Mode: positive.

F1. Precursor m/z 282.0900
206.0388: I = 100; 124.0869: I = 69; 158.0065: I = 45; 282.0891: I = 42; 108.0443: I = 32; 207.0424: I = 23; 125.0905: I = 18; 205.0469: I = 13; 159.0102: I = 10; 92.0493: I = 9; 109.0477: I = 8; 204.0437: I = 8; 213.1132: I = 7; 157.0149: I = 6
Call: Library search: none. Ranked ion formulas (unconfirmed): C12H16N3O3S+ (79% of fragment height). Top candidate: [M+H]+ of C12H15N3O3S. Under C12H16N3O3S+: fragments: 206.0388 C9H8N3OS+, 204.0437 C6H10N3O3S+, 124.0869 C6H10N3+, 108.0443 C6H6NO+, 92.0493 C6H6N+. tR 114 s.

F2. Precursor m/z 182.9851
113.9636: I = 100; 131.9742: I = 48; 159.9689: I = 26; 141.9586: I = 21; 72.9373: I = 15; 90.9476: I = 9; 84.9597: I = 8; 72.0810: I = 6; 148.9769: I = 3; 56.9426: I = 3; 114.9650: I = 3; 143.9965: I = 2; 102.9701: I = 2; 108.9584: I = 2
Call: Likely inorganic or metal-containing ion. tR 114 s.

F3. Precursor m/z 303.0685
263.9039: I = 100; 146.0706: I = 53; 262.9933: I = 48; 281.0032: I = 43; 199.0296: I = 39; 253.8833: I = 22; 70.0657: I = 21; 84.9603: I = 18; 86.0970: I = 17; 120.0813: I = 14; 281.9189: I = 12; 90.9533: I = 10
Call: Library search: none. No confident formula. By mass alone: 146.0706 C8H8N3+, 86.0970 C5H12N+, 70.0657 C4H8N+. Possible markers: 86.0970 (leucine or isoleucine immonium), 70.0657 (proline immonium). tR 115 s.

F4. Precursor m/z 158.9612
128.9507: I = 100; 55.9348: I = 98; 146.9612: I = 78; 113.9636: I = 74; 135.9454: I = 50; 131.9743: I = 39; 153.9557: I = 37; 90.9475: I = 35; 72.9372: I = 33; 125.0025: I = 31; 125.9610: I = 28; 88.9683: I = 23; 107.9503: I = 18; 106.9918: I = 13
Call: Likely inorganic or metal-containing ion. tR 116 s.

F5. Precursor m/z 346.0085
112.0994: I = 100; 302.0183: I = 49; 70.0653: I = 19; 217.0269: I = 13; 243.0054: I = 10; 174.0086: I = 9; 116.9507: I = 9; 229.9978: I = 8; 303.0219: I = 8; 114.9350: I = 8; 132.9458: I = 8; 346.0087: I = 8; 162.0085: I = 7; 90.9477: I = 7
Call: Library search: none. No confident formula. Neutral losses: CO2 to 302.0183. By mass alone: 70.0653 C4H8N+. Possible markers: 70.0653 (proline immonium). tR 116 s.

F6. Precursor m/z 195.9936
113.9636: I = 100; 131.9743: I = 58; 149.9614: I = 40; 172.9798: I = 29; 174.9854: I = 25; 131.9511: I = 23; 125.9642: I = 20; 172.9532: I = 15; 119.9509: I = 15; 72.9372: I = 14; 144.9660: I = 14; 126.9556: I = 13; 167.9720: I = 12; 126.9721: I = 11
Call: Likely inorganic or metal-containing ion. tR 117 s.

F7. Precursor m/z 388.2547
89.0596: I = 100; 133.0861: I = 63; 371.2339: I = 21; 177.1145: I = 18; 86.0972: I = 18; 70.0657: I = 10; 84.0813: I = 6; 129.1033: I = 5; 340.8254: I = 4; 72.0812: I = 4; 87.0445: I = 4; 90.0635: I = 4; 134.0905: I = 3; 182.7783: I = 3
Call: [M+NH4]+ of C16H34O9, probably Octaethylene glycol, OCCOCCOCCOCCOCCOCCOCCOCCO. Likely class: Organooxygen compounds. tR 117 s.
Peak assignments: 177.1145 C11H15NO+• | 133.0861 C6H13O3+ | 89.0596 C4H9O2+
Candidates for C16H34O9 [M+NH4]+, with the chance of each: Octaethylene glycol, OCCOCCOCCOCCOCCOCCOCCOCCO (0.90) | not listed (0.10)

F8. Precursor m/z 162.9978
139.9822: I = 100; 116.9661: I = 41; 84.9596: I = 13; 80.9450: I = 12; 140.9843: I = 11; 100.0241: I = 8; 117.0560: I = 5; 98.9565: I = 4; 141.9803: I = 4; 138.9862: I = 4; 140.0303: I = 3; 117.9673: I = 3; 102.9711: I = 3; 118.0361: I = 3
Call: Likely inorganic or metal-containing ion. tR 118 s.

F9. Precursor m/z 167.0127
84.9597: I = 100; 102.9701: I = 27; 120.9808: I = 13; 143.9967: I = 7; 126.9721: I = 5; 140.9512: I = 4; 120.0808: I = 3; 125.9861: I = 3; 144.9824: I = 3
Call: Likely inorganic or metal-containing ion. tR 119 s.

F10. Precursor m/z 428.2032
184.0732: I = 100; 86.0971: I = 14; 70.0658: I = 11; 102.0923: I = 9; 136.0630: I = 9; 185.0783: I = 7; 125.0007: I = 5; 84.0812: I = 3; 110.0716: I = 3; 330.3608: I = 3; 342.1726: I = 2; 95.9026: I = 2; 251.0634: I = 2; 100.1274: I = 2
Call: Tentatively the lipid LPC 9:1;O2 (C17H34NO9P, [M+H]+). tR 119 s.
Peak assignments: 184.0732 C5H15NO4P+ | 125.0007 C2H6O4P+ | 102.0923 C5H12NO+ | 86.0971 C5H12N+ | 70.0658 C4H8N+

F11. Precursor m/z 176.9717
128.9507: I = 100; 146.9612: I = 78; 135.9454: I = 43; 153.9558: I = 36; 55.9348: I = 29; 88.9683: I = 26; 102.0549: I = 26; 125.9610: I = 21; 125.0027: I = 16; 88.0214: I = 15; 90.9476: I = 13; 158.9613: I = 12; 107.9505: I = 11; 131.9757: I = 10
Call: Likely inorganic or metal-containing ion. tR 119 s.

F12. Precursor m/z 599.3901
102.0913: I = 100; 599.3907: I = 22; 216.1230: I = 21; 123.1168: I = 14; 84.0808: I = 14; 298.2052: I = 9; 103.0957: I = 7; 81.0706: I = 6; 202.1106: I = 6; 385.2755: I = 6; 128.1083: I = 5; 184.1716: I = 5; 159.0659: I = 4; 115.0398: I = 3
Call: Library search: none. No confident formula. By mass alone: 123.1168 C9H15+, 84.0808 C5H10N+, 81.0706 C6H9+. tR 120 s.

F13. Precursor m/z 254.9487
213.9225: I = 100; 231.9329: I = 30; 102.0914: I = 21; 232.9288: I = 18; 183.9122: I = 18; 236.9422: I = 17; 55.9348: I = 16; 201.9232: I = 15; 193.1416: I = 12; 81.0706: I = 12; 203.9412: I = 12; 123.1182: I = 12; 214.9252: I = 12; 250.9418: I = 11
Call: Likely inorganic or metal-containing ion. This scan alone may not settle the call. tR 120 s.

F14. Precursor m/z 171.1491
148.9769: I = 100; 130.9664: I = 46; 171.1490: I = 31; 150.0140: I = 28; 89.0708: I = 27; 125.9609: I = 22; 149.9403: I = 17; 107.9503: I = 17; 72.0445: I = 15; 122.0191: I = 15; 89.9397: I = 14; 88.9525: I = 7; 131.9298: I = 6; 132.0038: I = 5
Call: Ion formula probably C9H19N2O+. This scan alone may not settle the call. Much of the strong signal is not assigned to this ion. tR 121 s.

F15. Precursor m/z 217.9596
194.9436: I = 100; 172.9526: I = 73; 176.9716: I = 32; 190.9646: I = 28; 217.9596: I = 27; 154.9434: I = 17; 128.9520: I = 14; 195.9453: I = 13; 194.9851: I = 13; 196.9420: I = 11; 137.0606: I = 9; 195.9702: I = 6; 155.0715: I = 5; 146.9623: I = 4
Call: Likely inorganic or metal-containing ion. tR 122 s.

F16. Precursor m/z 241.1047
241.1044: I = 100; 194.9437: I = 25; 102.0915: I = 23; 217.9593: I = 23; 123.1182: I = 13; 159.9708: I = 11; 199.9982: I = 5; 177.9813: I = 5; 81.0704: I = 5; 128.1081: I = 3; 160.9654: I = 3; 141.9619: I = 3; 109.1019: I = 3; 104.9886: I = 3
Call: Ion formula probably C10H18NaO5+. Another ion of the same compound would help confirm this. tR 123 s.

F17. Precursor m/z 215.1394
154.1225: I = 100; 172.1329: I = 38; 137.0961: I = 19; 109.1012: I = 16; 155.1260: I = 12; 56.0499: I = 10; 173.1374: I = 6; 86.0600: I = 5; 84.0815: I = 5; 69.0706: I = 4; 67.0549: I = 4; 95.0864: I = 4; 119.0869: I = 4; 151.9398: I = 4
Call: [M+H]+ of C10H18N2O3, probably Dethiobiotin, CC1NC(=O)NC1CCCCCC(=O)O. tR 124 s.
Peak assignments: 172.1329 C9H18NO2+ loss of HNCO | 154.1225 C9H16NO+ loss of CH3NO2 | 137.0961 C9H13O+ loss of CH6N2O2 | 109.1012 C8H13+ | 95.0864 C7H11+ | 86.0600 C4H8NO+ | 84.0815 C5H10N+ | 69.0706 C5H9+ | 67.0549 C5H7+ | 56.0499 C3H6N+
Candidates for C10H18N2O3 [M+H]+, with the chance of each: Dethiobiotin, CC1NC(=O)NC1CCCCCC(=O)O (0.78) | not listed (0.22)

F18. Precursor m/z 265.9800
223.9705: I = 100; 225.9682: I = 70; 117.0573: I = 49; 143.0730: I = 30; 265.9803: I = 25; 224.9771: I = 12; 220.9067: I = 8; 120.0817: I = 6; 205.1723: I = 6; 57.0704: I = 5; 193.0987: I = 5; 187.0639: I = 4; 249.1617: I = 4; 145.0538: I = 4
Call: Ion formula probably C11H9BrNO2+. tR 125 s.
Peak assignments: 265.9803 C11H9BrNO2+ precursor | 224.9771 C9H8BrNO+• | 223.9705 C9H7BrNO+ loss of C2H2O | 143.0730 C10H9N+• | 117.0573 C8H7N+•

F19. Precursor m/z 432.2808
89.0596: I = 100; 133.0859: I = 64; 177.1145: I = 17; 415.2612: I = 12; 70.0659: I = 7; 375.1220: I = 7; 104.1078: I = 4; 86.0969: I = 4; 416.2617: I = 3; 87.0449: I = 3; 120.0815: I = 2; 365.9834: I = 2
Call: [M+NH4]+ of C18H38O10, probably Nonaethylene glycol, OCCOCCOCCOCCOCCOCCOCCOCCOCCO. Likely class: Organooxygen compounds. tR 125 s.
Peak assignments: 177.1145 C11H15NO+• | 133.0859 C6H13O3+ | 89.0596 C4H9O2+
Candidates for C18H38O10 [M+NH4]+, with the chance of each: Nonaethylene glycol, OCCOCCOCCOCCOCCOCCOCCOCCOCCO (0.86) | not listed (0.14)

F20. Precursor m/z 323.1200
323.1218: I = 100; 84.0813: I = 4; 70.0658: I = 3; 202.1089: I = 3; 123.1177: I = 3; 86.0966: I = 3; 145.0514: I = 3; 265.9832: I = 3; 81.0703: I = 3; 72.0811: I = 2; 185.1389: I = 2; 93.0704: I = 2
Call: [M+H-H2O]+ of C19H20N2O2S; best candidate, uncertain: Nilofabicin, Cc1c(N)cccc1Cn1ccc(OCCc2cccs2)cc1=O. tR 126 s.
Peak assignments: 323.1218 C19H19N2OS+ precursor | 202.1089 C12H14N2O+• | 145.0514 C9H7NO+• | 93.0704 C7H9+ | 86.0966 C5H12N+ | 84.0813 C5H10N+ | 81.0703 C6H9+ | 72.0811 C4H10N+ | 70.0658 C4H8N+
Candidates for C19H20N2O2S [M+H-H2O]+, with the chance of each: Nilofabicin, Cc1c(N)cccc1Cn1ccc(OCCc2cccs2)cc1=O (0.55) | not listed (0.45)

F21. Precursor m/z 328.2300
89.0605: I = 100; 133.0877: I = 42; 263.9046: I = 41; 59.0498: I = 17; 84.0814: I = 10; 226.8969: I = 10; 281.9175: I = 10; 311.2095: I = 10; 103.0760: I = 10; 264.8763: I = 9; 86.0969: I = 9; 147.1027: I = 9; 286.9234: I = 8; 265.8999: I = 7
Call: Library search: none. No confident formula. By mass alone: 103.0760 C5H11O2+, 89.0605 C4H9O2+, 86.0969 C5H12N+, 84.0814 C5H10N+, 59.0498 C3H7O+. Possible markers: 89.0605 (polyethylene glycol unit). tR 128 s.

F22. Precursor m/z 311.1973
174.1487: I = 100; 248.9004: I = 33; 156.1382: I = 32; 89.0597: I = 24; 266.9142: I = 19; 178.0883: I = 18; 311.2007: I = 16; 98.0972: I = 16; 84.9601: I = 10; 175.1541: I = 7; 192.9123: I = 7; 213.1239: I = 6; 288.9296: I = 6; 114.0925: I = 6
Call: Ion formula probably C16H27N2O4+. tR 128 s.
Peak assignments: 213.1239 C10H17N2O3+ loss of C6H10O | 174.1487 C9H20NO2+ | 156.1382 C9H18NO+ | 98.0972 C6H12N+
Candidates for C16H26N2O4 [M+H]+, with the chance of each: CC(O)CN(CC(C)O)CC(C)OC(=O)Nc1ccccc1 (in silico) (0.15) | not listed (0.85)

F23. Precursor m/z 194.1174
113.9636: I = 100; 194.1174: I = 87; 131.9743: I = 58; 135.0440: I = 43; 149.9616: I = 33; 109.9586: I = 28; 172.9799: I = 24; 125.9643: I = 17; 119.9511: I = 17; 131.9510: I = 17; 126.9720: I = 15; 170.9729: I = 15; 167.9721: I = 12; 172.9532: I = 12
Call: Ion formula probably C11H16NO2+. Much of the strong signal is not assigned to this ion. tR 129 s.

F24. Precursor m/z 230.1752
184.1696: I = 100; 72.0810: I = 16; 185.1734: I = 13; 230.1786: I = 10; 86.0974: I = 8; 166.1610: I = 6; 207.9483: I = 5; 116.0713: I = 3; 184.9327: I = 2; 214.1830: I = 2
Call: Ion C12H24NO3+, likely [M+H]+ of C12H23NO3; structure open. Likely class: Carboxylic acids and derivatives. This scan alone may not settle the call. tR 129 s.
Peak assignments: 184.1696 C11H22NO+ loss of CH2O2 | 86.0974 C5H12N+ | 72.0810 C4H10N+

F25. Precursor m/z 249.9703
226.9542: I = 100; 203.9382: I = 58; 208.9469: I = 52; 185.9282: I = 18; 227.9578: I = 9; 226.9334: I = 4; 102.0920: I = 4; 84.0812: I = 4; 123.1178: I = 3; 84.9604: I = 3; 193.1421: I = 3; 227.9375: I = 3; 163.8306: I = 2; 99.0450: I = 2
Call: Likely inorganic or metal-containing ion. tR 130 s.

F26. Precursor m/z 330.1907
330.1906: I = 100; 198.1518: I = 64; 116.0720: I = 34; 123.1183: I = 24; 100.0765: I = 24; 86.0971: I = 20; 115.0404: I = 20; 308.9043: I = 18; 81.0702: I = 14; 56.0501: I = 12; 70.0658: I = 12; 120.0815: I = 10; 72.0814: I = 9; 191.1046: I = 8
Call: Ion formula C16H28NO6+; adduct and structure open. tR 130 s.

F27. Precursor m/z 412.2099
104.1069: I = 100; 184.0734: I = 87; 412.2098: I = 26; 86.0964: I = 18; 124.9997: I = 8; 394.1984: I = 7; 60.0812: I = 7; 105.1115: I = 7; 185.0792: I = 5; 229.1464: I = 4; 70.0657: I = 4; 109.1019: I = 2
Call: Tentatively the lipid LPC 9:1;O (C17H34NO8P, [M+H]+). tR 132 s.
Peak assignments: 412.2098 C17H35NO8P+ precursor | 394.1984 C17H33NO7P+ loss of H2O | 184.0734 C5H15NO4P+ | 124.9997 C2H6O4P+ | 104.1069 C5H14NO+ | 86.0964 C5H12N+ | 60.0812 C3H10N+

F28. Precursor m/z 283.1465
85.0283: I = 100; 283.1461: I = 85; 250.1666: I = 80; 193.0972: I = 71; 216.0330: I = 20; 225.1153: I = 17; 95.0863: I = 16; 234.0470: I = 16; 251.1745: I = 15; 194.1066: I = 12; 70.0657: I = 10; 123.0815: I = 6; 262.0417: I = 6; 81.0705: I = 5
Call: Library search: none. Ranked ion formulas (unconfirmed): C14H23N2O2S+ (70% of fragment height). By mass alone: 95.0863 C7H11+, 85.0283 C4H5O2+, 81.0705 C6H9+, 70.0657 C4H8N+. tR 134 s.

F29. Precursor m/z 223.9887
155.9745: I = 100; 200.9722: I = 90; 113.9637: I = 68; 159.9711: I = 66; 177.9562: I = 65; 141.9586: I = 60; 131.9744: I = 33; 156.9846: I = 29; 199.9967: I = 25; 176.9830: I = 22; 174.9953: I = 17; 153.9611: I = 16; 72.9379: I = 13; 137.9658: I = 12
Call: Likely inorganic or metal-containing ion. tR 134 s.

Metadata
Sample origin: Homo sapiens
Acquired on: Q Exactive
Study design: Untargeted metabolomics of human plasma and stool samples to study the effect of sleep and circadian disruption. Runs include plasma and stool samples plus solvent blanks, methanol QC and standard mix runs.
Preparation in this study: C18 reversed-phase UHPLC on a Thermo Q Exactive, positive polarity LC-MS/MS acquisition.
Method: C18 RP-UHPLC, positive mode, Q Exactive
Material: blood plasma
Data set: ONR HumanStudy
Accession: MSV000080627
